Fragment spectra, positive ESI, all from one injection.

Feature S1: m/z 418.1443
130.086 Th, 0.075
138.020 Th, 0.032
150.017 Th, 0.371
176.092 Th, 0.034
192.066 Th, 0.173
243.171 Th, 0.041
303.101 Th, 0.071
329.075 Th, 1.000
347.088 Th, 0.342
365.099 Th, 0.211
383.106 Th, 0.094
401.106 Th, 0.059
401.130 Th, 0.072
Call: Candidate ion formulas, none certain: C16H24N3O10+ (score 0.22, explains 81%). RT 2.7 min.

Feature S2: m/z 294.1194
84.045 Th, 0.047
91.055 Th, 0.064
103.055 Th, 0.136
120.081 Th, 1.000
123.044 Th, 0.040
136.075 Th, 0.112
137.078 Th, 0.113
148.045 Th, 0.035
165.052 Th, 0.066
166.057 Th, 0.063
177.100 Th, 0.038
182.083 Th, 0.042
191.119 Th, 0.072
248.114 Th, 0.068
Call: Low-mass fragments fit 91.055 C7H7+. RT 2.8 min.

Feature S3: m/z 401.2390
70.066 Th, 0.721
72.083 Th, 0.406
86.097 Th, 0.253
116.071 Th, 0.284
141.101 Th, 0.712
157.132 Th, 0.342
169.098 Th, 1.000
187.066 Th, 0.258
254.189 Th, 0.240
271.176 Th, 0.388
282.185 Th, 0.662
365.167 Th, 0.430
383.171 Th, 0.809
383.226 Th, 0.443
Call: Low-mass fragments fit 116.071 C5H10NO2+, 86.097 C5H12N+. Commonly read as 86.097 (leucine or isoleucine immonium), though other structures fit. RT 2.6 min.

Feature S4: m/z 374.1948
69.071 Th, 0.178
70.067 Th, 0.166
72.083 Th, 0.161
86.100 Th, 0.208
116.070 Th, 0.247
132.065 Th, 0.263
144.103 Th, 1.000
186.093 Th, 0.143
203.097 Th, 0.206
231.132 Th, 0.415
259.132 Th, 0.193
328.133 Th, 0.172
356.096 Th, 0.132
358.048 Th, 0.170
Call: Ion formula probably C21H28NO5+. RT 2.7 min.

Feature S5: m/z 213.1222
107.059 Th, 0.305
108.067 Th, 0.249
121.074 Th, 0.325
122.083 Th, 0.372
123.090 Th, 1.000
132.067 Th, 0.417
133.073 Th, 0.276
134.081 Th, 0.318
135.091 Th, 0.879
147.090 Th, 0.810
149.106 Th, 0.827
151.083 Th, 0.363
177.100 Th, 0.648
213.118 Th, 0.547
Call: Precursor loses CH2O2 + H2O to 149.106. Low-mass fragments fit 135.091 C8H11N2+, 134.081 C5H12NO3+. RT 2.7 min.

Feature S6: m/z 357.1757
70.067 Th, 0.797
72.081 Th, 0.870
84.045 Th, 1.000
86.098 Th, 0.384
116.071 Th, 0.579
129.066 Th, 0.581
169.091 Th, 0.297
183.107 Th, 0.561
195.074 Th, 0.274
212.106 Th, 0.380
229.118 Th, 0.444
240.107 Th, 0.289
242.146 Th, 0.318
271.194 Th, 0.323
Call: Low-mass fragments fit 116.071 C5H10NO2+, 86.098 C5H12N+, 84.045 C4H6NO+, 72.081 C4H10N+. Commonly read as 86.098 (leucine or isoleucine immonium), 84.045 (glutamate or glutamine fragment), though other structures fit. RT 2.7 min.

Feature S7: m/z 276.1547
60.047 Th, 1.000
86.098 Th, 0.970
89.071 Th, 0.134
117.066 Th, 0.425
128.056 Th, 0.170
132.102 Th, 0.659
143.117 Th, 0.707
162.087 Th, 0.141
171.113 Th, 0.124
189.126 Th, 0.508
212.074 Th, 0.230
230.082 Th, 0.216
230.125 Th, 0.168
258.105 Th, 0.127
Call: Likely formula C11H21N3O5 ([M+H]+, ion C11H22N3O5+). RT 2.7 min.

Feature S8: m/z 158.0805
56.053 Th, 0.046
67.056 Th, 0.035
69.036 Th, 0.743
69.074 Th, 0.051
82.064 Th, 0.032
84.081 Th, 0.157 <C5H10N+ loss of C2H2O3>
112.076 Th, 1.000 <C6H10NO+ loss of CH2O2>
140.073 Th, 0.036
Call: Ion formula probably C7H12NO3+. This spectrum alone may not be enough to confirm it. RT 2.7 min.
Possible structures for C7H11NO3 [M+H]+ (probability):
N-acetylproline, CC(=O)N1CCCC1C(=O)O, p=0.11
1-(2-oxoethyl)pyrrolidine-2-carboxylic acid, O=CCN1CCCC1C(=O)O, p=0.05
other, p=0.84

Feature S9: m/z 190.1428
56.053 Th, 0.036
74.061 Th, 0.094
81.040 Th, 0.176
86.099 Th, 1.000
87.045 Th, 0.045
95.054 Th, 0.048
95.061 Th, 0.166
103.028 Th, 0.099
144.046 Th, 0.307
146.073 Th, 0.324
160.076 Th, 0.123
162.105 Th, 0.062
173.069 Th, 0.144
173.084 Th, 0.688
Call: Ion formula probably C9H20NO3+. Much of the strong signal is not assigned to this ion. RT 2.8 min.

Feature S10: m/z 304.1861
55.057 Th, 0.059
60.047 Th, 0.100
72.083 Th, 0.384
74.061 Th, 0.036
86.098 Th, 0.064
87.056 Th, 0.088 <C3H7N2O+>
114.092 Th, 0.130 <C6H12NO+>
118.086 Th, 0.033
132.106 Th, 0.036
141.102 Th, 0.036
145.095 Th, 0.041
159.112 Th, 1.000 <C7H15N2O2+>
187.108 Th, 0.148 <C8H15N2O3+>
189.081 Th, 0.031
Call: Ion formula probably C13H26N3O5+. Another ion of the same compound would help confirm this. RT 2.7 min.

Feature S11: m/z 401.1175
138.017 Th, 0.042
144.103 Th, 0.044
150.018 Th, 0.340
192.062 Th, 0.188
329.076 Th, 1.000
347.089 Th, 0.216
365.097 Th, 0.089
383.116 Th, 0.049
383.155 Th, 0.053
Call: Precursor loses 3 H2O to 347.089. Candidate ion formulas, none certain: C16H21N2O10+ (score 0.35, explains 74%). RT 2.7 min.

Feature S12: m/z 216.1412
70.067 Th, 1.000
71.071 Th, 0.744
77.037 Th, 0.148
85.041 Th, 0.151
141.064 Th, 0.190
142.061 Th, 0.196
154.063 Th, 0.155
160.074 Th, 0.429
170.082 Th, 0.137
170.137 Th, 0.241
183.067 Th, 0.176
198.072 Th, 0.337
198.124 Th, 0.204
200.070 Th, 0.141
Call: Ion formula probably C10H19N2O3+. What was isolated is the M+1 isotope of that ion. RT 2.6 min.

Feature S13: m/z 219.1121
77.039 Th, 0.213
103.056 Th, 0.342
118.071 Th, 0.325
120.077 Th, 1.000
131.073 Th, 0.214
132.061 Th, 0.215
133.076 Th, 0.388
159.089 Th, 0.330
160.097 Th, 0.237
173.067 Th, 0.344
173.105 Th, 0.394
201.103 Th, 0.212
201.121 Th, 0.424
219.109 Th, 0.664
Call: Precursor loses H2O to 201.103. Low-mass fragments fit 160.097 C7H14NO3+, 133.076 C8H9N2+, 77.039 C6H5+. RT 2.7 min.

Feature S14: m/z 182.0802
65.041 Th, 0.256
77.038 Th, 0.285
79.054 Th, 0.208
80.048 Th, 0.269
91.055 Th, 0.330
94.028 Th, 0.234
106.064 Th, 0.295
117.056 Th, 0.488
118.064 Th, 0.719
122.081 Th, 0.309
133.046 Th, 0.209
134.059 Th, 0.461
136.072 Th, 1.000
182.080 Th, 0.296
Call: Likely formula C9H11NO3 ([M+H]+, ion C9H12NO3+). RT 2.7 min.

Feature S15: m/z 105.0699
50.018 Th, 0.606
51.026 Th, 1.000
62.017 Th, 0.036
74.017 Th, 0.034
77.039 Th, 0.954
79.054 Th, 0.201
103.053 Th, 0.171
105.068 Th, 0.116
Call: Ion formula C8H9+; adduct and structure open. A better scan would help confirm this. Much of the strong signal is not assigned to this ion. RT 2.8 min.

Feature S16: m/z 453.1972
70.067 Th, 0.327
84.047 Th, 0.065
116.071 Th, 0.118 <C5H10NO2+>
167.080 Th, 0.051
195.077 Th, 0.040 <C9H11N2O3+>
213.123 Th, 1.000 <C10H17N2O3+>
229.155 Th, 0.069 <C11H21N2O3+>
241.084 Th, 0.036
338.138 Th, 0.110
Call: Ion formula C20H29N4O8+; adduct and structure open. RT 2.8 min.
Possible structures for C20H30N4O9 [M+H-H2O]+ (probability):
NC(CCC(=O)O)C(=O)NC(CCC(=O)O)C(=O)N1CCCC1C(=O)N1CCCC1C(=O)O (in silico), p=0.21
other, p=0.79

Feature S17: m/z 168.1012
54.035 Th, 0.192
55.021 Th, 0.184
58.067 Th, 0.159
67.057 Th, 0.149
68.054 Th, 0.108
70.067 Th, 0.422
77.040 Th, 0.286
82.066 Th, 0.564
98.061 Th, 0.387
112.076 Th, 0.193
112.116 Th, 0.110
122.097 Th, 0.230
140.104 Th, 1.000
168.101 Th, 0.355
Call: Likely formula C9H13NO2 ([M+H]+, ion C9H14NO2+). RT 2.9 min.

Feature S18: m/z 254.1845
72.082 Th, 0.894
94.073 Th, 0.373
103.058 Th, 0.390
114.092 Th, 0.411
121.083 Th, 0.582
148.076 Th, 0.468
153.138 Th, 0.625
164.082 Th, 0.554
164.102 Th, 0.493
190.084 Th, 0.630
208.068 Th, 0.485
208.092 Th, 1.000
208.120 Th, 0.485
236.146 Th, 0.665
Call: Low-mass fragments fit 72.082 C4H10N+. RT 2.8 min.

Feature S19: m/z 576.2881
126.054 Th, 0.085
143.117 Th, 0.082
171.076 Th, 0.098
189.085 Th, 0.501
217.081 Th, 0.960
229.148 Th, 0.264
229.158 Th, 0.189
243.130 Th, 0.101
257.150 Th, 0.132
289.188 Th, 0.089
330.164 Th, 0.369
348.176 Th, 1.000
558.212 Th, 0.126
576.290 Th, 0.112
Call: Low-mass fragments fit 171.076 C7H11N2O3+. RT 2.9 min.

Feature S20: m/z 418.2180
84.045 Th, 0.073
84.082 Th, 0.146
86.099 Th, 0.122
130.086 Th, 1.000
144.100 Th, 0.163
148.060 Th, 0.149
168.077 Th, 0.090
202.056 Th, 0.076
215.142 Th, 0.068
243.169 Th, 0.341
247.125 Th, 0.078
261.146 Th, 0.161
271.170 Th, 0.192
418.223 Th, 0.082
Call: Low-mass fragments fit 84.082 C5H10N+, 84.045 C4H6NO+. RT 2.6 min.

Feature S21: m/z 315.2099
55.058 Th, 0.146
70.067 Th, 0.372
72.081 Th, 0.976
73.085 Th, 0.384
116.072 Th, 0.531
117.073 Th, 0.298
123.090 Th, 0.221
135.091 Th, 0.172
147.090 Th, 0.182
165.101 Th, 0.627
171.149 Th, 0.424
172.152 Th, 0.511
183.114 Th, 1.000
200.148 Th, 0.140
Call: Low-mass fragments fit 116.072 C5H10NO2+, 72.081 C4H10N+. RT 2.6 min.

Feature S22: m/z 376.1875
70.067 Th, 0.644
84.047 Th, 0.081
86.098 Th, 0.136
116.072 Th, 0.188 <C5H10NO2+>
125.069 Th, 0.071
136.075 Th, 0.453 <C8H10NO+>
158.066 Th, 0.082
169.136 Th, 0.067
180.103 Th, 0.331 <C10H14NO2+>
213.127 Th, 0.106 <C15H17O+>
233.126 Th, 1.000
244.105 Th, 0.113 <C10H16N2O5+•>
261.124 Th, 0.365 <C14H17N2O3+>
279.133 Th, 0.203 <C14H19N2O4+ loss of C5H7NO>
Call: [M+H]+ of C19H25N3O5; a weak lead is Pro-Tyr-Pro, O=C(NC(Cc1ccc(O)cc1)C(=O)N1CCCC1C(=O)O)C1CCCN1 or something close to it. RT 2.7 min.
Possible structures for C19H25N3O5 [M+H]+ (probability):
Pro-Tyr-Pro, O=C(NC(Cc1ccc(O)cc1)C(=O)N1CCCC1C(=O)O)C1CCCN1, p=0.62
other, p=0.38

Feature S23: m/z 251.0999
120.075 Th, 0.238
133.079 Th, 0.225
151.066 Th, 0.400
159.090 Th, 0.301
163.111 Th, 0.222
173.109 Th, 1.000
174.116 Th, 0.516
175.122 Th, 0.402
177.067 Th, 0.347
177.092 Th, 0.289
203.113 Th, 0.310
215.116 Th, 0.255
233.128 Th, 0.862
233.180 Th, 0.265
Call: Ion formula C10H16N2NaO4+; adduct and structure open. Another ion of the same compound would help confirm this. Much of the strong signal is not assigned to this ion. RT 2.9 min.

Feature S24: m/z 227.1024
70.029 Th, 0.319 <C3H4NO+>
70.066 Th, 0.262 <C4H8N+>
82.069 Th, 0.125
86.097 Th, 0.146 <C5H12N+>
107.060 Th, 0.163 <C6H7N2+>
123.086 Th, 0.370
123.095 Th, 0.120
135.092 Th, 1.000 <C8H11N2+ loss of C2H4O4>
163.084 Th, 0.550
165.109 Th, 0.227
181.089 Th, 0.185
181.102 Th, 0.370
181.134 Th, 0.119
191.078 Th, 0.190
Call: Likely formula C10H14N2O4 ([M+H]+, ion C10H15N2O4+). RT 2.8 min.

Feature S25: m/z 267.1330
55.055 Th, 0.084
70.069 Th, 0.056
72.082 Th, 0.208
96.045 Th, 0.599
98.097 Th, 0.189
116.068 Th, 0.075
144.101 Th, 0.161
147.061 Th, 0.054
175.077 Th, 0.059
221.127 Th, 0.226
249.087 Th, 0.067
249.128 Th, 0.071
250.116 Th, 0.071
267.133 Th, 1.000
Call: Low-mass fragments fit 98.097 C6H12N+, 55.055 C4H7+. RT 2.7 min.

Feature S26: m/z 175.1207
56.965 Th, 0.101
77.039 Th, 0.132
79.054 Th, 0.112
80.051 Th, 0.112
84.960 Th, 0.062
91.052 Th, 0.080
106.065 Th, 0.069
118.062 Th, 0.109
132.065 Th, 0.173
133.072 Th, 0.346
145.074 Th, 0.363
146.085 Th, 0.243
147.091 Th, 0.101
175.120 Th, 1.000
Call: Low-mass fragments fit 132.065 C5H10NO3+, 79.054 C6H7+. RT 2.8 min.

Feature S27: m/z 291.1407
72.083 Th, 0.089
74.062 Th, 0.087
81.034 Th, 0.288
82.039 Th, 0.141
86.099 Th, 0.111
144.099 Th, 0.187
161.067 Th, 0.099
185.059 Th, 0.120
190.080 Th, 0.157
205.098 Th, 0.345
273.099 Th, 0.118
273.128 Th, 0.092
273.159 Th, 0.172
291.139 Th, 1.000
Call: Ion formula probably C16H20NO4+. What was isolated is the M+1 isotope of that ion. RT 2.6 min.

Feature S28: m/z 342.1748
57.037 Th, 0.194
70.068 Th, 0.176
85.029 Th, 0.233 <C4H5O2+>
99.082 Th, 0.118
117.091 Th, 1.000 <C6H13O2+>
127.041 Th, 0.097
127.070 Th, 0.103
163.093 Th, 0.137
172.074 Th, 0.099
182.080 Th, 0.145 <C9H12NO3+>
192.089 Th, 0.134
225.118 Th, 0.129
296.156 Th, 0.111
324.146 Th, 0.135
Call: Ion formula probably C13H28NO9+. RT 2.8 min.

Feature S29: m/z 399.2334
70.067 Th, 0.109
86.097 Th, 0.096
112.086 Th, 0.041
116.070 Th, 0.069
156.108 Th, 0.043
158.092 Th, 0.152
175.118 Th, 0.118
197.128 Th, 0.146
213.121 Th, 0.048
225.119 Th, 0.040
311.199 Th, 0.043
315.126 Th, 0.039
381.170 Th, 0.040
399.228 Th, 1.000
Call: Low-mass fragments fit 116.070 C5H10NO2+, 112.086 C5H10N3+, 86.097 C5H12N+. Commonly read as 86.097 (leucine or isoleucine immonium), though other structures fit. RT 2.7 min.

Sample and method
Source given for the study: vinegar
Mass spectrometer: Agilent 5977B,  TripleTOF5600
Material: commercial vinegar
Project: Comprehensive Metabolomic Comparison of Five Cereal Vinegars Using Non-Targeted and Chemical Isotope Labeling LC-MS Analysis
